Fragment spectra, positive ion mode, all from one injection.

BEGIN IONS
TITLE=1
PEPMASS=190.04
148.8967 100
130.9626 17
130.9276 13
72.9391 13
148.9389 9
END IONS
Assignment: Likely inorganic or metal-containing ion. A better scan would help confirm this. RT = 192 s

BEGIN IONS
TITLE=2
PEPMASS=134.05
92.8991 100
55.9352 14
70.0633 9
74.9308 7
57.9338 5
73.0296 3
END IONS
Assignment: Likely inorganic or metal-containing ion. The spectrum may be mixed. RT = 192 s

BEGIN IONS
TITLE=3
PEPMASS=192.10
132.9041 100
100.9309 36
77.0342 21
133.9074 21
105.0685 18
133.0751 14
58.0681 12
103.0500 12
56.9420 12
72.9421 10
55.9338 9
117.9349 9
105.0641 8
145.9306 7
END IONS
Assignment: Likely inorganic or metal-containing ion. A better scan would help confirm this. RT = 193 s

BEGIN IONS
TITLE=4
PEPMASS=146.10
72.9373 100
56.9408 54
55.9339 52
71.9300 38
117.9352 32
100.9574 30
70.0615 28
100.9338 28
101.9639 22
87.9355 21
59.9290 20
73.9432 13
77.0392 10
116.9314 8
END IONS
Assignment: Likely inorganic or metal-containing ion. RT = 193 s

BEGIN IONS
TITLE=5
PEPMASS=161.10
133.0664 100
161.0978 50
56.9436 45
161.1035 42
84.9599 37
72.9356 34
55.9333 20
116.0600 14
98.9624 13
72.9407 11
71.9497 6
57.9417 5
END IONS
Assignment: Likely inorganic or metal-containing ion. RT = 193 s

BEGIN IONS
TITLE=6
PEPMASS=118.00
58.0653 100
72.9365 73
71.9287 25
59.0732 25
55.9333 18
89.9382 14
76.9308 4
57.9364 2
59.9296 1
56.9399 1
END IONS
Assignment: Likely inorganic or metal-containing ion. RT = 193 s

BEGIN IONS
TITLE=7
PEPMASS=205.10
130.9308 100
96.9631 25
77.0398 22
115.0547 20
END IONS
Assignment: Likely inorganic or metal-containing ion. A better scan would help confirm this. RT = 193 s

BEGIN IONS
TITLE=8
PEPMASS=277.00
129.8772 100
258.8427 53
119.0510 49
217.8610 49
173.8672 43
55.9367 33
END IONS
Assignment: Likely inorganic or metal-containing ion. A better scan would help confirm this. RT = 193 s

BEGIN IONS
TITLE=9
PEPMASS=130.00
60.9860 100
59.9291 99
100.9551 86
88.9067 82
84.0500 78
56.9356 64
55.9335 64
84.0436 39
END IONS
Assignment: Likely inorganic or metal-containing ion. RT = 194 s

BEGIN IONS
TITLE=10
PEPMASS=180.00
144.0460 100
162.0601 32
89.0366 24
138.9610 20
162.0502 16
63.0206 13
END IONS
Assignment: Likely inorganic or metal-containing ion. A better scan would help confirm this. RT = 194 s

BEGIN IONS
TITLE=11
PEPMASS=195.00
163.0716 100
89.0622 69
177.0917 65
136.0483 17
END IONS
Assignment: Likely inorganic or metal-containing ion. A better scan would help confirm this. RT = 194 s

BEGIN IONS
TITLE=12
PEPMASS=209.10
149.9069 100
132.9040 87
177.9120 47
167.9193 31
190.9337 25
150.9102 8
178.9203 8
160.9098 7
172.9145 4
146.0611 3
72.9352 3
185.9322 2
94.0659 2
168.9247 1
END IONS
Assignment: Likely inorganic or metal-containing ion. RT = 194 s

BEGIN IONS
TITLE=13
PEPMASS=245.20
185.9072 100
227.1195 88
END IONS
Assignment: Likely inorganic or metal-containing ion. A better scan would help confirm this. RT = 194 s

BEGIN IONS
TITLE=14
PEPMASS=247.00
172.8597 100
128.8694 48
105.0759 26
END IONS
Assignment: Likely inorganic or metal-containing ion. A better scan would help confirm this. RT = 194 s

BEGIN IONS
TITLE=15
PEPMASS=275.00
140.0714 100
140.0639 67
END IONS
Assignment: Likely inorganic or metal-containing ion. A better scan would help confirm this. RT = 194 s

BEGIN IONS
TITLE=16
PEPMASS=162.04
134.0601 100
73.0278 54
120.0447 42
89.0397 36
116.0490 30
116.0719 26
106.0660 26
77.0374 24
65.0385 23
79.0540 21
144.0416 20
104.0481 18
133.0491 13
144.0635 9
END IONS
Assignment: Unassigned. RT = 194 s

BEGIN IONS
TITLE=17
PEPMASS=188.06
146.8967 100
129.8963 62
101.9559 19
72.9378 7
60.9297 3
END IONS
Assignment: Likely inorganic or metal-containing ion. A better scan would help confirm this. RT = 195 s

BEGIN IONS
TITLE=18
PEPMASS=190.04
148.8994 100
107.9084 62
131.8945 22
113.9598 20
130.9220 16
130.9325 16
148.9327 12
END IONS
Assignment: Likely inorganic or metal-containing ion. RT = 195 s

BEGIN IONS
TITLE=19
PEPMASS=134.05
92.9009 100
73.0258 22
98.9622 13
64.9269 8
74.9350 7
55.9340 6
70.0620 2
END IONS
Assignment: Likely inorganic or metal-containing ion. A better scan would help confirm this. RT = 195 s

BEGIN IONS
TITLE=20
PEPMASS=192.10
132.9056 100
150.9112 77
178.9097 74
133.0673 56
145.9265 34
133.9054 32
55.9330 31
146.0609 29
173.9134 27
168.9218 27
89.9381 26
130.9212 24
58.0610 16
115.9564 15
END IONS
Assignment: Likely inorganic or metal-containing ion. RT = 195 s

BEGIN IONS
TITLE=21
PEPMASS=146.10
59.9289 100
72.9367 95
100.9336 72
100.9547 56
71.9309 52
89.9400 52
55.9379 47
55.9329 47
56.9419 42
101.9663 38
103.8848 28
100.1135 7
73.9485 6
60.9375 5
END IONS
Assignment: Likely inorganic or metal-containing ion. RT = 195 s

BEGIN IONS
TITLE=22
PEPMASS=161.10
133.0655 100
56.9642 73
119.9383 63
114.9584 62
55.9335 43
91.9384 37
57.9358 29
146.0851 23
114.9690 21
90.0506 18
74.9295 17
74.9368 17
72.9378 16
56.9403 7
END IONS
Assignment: Likely inorganic or metal-containing ion. A better scan would help confirm this. RT = 196 s

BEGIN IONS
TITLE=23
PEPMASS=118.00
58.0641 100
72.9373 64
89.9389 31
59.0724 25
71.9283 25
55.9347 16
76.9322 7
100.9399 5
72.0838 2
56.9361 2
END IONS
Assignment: Likely inorganic or metal-containing ion. RT = 196 s

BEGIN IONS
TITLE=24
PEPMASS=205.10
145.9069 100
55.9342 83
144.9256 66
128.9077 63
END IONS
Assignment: Likely inorganic or metal-containing ion. A better scan would help confirm this. RT = 196 s

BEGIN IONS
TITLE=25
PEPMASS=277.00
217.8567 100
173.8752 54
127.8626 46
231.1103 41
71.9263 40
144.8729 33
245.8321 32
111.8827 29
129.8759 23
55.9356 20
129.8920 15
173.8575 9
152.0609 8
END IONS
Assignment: Likely inorganic or metal-containing ion. A better scan would help confirm this. RT = 196 s

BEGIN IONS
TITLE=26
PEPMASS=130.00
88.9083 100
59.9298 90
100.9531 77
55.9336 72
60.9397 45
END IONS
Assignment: Likely inorganic or metal-containing ion. RT = 196 s

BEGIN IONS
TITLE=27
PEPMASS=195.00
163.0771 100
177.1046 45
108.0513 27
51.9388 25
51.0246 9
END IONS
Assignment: Likely inorganic or metal-containing ion. A better scan would help confirm this. RT = 196 s

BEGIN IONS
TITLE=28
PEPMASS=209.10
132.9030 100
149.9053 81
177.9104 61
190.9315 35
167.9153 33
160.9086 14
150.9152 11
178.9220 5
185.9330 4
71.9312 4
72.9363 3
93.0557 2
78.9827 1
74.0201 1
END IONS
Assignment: Likely inorganic or metal-containing ion. RT = 196 s

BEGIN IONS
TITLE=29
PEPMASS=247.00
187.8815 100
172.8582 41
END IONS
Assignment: Likely inorganic or metal-containing ion. RT = 197 s

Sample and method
MS platform: ABI Sciex 5600 TripleTOF
This injection: run type: standard; material: Blood (serum); chromatography: Reversed phase; ACQUITY UPLC BEH C18 (100 x 2.1mm,1.7um)
Title: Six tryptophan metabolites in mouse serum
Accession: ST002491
